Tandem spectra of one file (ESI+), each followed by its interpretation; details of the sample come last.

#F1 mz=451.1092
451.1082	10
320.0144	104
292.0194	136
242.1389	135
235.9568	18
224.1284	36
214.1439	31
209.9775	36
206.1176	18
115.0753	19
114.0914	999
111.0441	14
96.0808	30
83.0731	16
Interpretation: Fragments with one fitting formula: 114.0914 C6H12NO+. Formula candidates: C21H24ClN2O5S+ (100% of fragment height). Elutes at 446 s.

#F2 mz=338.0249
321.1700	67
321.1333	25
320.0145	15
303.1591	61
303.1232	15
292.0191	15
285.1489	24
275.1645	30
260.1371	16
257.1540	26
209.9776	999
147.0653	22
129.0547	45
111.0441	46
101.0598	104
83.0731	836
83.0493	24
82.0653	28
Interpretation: Formula candidates: C15H13ClNO4S+ (68% of fragment height). If right, neutral C15H12ClNO4S, [M+H]+. If C15H13ClNO4S+: fragments: 209.9776 C9H5ClNOS+, 129.0547 C6H9O3+, 111.0441 C6H7O2+, 101.0598 C5H9O2+. Elutes at 424 s.

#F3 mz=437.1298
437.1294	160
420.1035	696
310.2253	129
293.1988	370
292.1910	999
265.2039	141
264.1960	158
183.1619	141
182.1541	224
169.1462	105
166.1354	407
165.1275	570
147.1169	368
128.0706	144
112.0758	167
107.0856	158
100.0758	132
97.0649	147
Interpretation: Precursor loses NH3 to 420.1035. Fragments with one fitting formula: 165.1275 C11H17O+, 147.1169 C11H15+, 128.0706 C6H10NO2+, 112.0758 C6H10NO+, 107.0856 C8H11+, 100.0758 C5H10NO+, 97.0649 C6H9O+. Formula candidates: C21H26ClN2O4S+ (86% of fragment height). Elutes at 449 s.

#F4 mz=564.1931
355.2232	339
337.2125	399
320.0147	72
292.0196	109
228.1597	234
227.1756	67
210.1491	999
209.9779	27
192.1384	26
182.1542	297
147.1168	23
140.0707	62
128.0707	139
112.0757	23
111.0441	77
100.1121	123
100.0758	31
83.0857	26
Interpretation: Fragments with one fitting formula: 140.0707 C7H10NO2+, 128.0707 C6H10NO2+, 111.0441 C6H7O2+, 100.1121 C6H14N+. Elutes at 451 s.

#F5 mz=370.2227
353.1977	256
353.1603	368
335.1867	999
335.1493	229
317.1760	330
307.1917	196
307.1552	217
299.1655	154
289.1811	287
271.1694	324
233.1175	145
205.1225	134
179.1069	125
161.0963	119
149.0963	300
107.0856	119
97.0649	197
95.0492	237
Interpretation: Likely formula C19H28O6 ([M+NH4]+, ion C19H32NO6+). Elutes at 453 s.

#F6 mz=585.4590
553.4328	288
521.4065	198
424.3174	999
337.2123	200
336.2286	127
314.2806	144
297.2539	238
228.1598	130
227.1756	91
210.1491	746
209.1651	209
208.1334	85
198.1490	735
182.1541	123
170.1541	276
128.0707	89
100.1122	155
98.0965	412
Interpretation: Precursor loses CH4O to 553.4328. Formula candidates: C31H61N4O6+ (92% of fragment height). If C31H61N4O6+: main product ions: 553.4328 C30H57N4O5+, 521.4065 C29H53N4O4+, 424.3174 C23H42N3O4+, 314.2806 C17H36N3O2+, 297.2539 C17H33N2O2+, 228.1598 C12H22NO3+, 227.1756 C12H23N2O2+, 210.1491 C12H20NO2+, 209.1651 C12H21N2O+, 208.1334 C12H18NO2+, 198.1490 C11H20NO2+, 182.1541 C11H20NO+, 170.1541 C10H20NO+, 128.0707 C6H10NO2+, 100.1122 C6H14N+, 98.0965 C6H12N+. Elutes at 451 s.

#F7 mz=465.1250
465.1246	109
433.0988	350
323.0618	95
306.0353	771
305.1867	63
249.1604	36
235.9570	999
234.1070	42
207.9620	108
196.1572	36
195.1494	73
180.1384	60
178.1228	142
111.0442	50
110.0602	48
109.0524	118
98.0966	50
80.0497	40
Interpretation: Precursor loses CH4O to 433.0988. Fragments with one fitting formula: 111.0442 C6H7O2+. Formula candidates: C22H26ClN2O5S+ (100% of fragment height). Elutes at 457 s.

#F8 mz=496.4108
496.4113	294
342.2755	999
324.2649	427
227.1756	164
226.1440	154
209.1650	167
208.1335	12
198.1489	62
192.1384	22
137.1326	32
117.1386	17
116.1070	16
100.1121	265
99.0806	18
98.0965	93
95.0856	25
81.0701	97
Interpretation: Ion formula probably C28H54N3O4+. (p = 0.55). Elutes at 475 s.
Fragment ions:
  81.0701 C6H9+
  98.0965 C6H12N+
  100.1121 C6H14N+
  198.1489 C11H20NO2+
  209.1650 C12H21N2O+
  226.1440 C12H20NO3+
  227.1756 C12H23N2O2+
  324.2649 C18H34N3O2+
  342.2755 C18H36N3O3+
  496.4113 C28H54N3O4+ (precursor)

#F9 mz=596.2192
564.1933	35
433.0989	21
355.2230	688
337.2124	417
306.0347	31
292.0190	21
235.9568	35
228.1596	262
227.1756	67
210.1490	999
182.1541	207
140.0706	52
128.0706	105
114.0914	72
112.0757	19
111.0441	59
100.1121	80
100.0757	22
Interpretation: Fragments with one fitting formula: 140.0706 C7H10NO2+, 128.0706 C6H10NO2+, 114.0914 C6H12NO+, 111.0441 C6H7O2+, 100.1121 C6H14N+. Elutes at 421 s.

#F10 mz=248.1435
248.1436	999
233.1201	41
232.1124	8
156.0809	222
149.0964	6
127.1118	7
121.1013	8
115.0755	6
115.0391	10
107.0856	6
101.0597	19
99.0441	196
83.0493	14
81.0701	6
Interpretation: Fragments with one fitting formula: 156.0809 C11H10N+, 101.0597 C5H9O2+, 99.0441 C5H7O2+, 83.0493 C5H7O+. Elutes at 437 s.

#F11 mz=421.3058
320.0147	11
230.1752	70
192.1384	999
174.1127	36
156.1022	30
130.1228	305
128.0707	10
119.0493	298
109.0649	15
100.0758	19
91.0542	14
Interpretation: Formula candidates: C24H41N2O4+ (97% of fragment height). If right, neutral C24H40N2O4, [M+H]+. If C24H41N2O4+: assigned ions: 230.1752 C12H24NO3+, 192.1384 C12H18NO+, 130.1228 C7H16NO+, 119.0493 C8H7O+. Elutes at 479 s.

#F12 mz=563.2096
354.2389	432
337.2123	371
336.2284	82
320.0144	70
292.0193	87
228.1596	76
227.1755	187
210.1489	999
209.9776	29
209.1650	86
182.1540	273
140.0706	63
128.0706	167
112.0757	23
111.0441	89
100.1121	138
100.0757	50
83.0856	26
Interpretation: Fragments with one fitting formula: 140.0706 C7H10NO2+, 128.0706 C6H10NO2+, 111.0441 C6H7O2+, 100.1121 C6H14N+. Elutes at 417 s.

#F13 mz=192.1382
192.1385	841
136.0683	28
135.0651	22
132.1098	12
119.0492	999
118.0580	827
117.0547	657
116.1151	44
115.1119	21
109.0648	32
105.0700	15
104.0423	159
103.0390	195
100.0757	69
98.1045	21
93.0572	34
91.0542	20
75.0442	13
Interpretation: The ion is C12H18NO+. Elutes at 422 s.

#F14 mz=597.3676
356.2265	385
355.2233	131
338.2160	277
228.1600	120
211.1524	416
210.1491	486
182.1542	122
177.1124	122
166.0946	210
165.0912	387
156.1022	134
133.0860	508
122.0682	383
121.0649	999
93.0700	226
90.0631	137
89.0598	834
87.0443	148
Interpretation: The ion is C28H54NO12+. Likely class: Phenol ethers. The selected precursor is its M+1 isotope peak. (p = 0.96). Elutes at 435 s.

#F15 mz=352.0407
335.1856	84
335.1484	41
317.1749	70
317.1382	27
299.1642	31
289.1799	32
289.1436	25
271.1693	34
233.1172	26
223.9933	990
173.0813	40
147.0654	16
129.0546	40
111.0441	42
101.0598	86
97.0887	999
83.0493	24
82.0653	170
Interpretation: Fragments with one fitting formula: 101.0598 C5H9O2+, 82.0653 C5H8N+. Formula candidates: C16H15ClNO4S+ (64% of fragment height). Elutes at 461 s.

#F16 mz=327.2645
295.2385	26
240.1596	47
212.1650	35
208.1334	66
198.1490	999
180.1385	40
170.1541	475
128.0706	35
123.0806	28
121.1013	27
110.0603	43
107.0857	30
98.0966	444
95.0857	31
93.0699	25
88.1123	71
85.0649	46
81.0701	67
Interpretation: Likely formula C18H34N2O3 ([M+H]+, ion C18H35N2O3+). (p = 0.87). Elutes at 453 s.
Fragment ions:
  81.0701 C6H9+
  85.0649 C5H9O+
  88.1123 C5H14N+
  98.0966 C6H12N+
  110.0603 C6H8NO+
  170.1541 C10H20NO+
  198.1490 C11H20NO2+
  240.1596 C13H22NO3+ (C5H13N lost)

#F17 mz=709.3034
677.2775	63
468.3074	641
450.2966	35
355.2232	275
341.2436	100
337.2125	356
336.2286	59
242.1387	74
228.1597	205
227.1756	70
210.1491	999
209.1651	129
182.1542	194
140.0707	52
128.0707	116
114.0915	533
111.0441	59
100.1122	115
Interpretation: Fragments with one fitting formula: 140.0707 C7H10NO2+, 128.0707 C6H10NO2+, 114.0915 C6H12NO+, 111.0441 C6H7O2+, 100.1122 C6H14N+. Formula candidates: C30H49N2O17+ (95% of fragment height). Elutes at 427 s.

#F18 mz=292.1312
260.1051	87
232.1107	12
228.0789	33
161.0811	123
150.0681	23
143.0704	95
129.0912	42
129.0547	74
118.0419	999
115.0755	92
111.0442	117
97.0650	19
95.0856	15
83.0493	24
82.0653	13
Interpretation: Ion formula probably C14H18N3O4+. (p = 0.69). Elutes at 472 s.
Fragment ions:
  111.0442 C6H7O2+
  115.0755 C6H11O2+
  118.0419 C8H6O+•
  129.0547 C6H9O3+
  129.0912 C7H13O2+
  143.0704 C7H11O3+
  161.0811 C7H13O4+

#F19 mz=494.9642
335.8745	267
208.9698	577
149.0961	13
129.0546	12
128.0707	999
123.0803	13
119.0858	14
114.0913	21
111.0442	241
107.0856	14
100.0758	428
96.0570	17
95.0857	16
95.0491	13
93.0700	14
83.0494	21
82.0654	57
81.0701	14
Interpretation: Fragments with one fitting formula: 128.0707 C6H10NO2+, 111.0442 C6H7O2+, 100.0758 C5H10NO+, 82.0654 C5H8N+. Elutes at 432 s.

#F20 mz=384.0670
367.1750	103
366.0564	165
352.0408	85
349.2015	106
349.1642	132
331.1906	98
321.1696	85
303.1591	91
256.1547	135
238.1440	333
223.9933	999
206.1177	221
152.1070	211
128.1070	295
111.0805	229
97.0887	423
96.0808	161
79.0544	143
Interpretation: Precursor loses H2O to 366.0564. Fragments with one fitting formula: 152.1070 C9H14NO+, 128.1070 C7H14NO+, 111.0805 C7H11O+, 96.0808 C6H10N+, 79.0544 C6H7+. Elutes at 461 s.

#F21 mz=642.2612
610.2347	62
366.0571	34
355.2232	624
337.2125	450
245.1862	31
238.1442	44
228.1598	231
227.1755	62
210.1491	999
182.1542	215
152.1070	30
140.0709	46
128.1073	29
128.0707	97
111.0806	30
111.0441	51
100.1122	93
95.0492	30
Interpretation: Fragments with one fitting formula: 128.0707 C6H10NO2+, 111.0441 C6H7O2+, 100.1122 C6H14N+. Elutes at 411 s.

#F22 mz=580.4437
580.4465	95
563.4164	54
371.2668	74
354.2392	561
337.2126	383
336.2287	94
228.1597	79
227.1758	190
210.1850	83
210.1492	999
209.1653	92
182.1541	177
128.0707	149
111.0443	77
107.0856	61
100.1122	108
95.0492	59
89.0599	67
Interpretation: Ion formula probably C31H58N5O5+. (p = 0.59). Elutes at 427 s.
Fragment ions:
  95.0492 C6H7O+
  100.1122 C6H14N+
  107.0856 C8H11+
  111.0443 C6H7O2+
  128.0707 C6H10NO2+
  182.1541 C11H20NO+
  209.1653 C12H21N2O+
  210.1492 C12H20NO2+
  210.1850 C13H24NO+
  227.1758 C12H23N2O2+
  228.1597 C12H22NO3+
  336.2287 C18H30N3O3+
  337.2126 C18H29N2O4+
  354.2392 C18H32N3O4+
  563.4164 C31H55N4O5+ (NH3 lost)
  580.4465 C31H58N5O5+ (precursor)

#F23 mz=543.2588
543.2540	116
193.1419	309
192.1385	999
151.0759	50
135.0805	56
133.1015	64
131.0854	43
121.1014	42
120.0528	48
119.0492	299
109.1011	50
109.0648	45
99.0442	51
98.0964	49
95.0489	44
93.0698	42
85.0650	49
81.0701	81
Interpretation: Fragments with one fitting formula: 151.0759 C9H11O2+, 135.0805 C9H11O+, 133.1015 C10H13+, 109.1011 C8H13+, 99.0442 C5H7O2+, 81.0701 C6H9+. Elutes at 474 s.

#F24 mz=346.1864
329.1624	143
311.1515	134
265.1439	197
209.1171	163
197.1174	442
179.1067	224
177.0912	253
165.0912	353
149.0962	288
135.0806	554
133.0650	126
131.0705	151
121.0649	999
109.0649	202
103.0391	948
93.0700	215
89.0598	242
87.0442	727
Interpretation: Tentatively O=C(O)COCCOCCOCCOCCOc1ccccc1 or a related isomer (C16H24O7, [M+NH4]+). (p = 0.50). Elutes at 404 s.
Fragment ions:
  87.0442 C4H7O2+
  89.0598 C4H9O2+
  93.0700 C7H9+
  103.0391 C4H7O3+
  109.0649 C7H9O+
  121.0649 C8H9O+
  131.0705 C6H11O3+
  133.0650 C9H9O+
  135.0806 C9H11O+
  149.0962 C10H13O+
  165.0912 C10H13O2+
  177.0912 C11H13O2+
  179.1067 C11H15O2+
  197.1174 C11H17O3+
  209.1171 C12H17O3+
  265.1439 C15H21O4+ (CH7NO3 lost)
Candidates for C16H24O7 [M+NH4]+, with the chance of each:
  O=C(O)COCCOCCOCCOCCOc1ccccc1, p=0.22
  none of these, p=0.78

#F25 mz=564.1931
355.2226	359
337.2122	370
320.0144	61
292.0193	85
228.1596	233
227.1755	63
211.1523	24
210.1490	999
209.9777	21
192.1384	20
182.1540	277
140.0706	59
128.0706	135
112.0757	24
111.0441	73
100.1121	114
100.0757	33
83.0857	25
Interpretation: Fragments with one fitting formula: 140.0706 C7H10NO2+, 128.0706 C6H10NO2+, 111.0441 C6H7O2+, 100.1121 C6H14N+. Elutes at 420 s.

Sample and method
Source given for the study: environmental samples
Acquired on: Q Exactive
Study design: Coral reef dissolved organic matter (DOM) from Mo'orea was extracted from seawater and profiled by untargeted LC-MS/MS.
Method: Q Exactive LC-MS/MS, PPL extract
Setting: coral reef, Mo'orea
Material: seawater DOM (PPL extract)
Data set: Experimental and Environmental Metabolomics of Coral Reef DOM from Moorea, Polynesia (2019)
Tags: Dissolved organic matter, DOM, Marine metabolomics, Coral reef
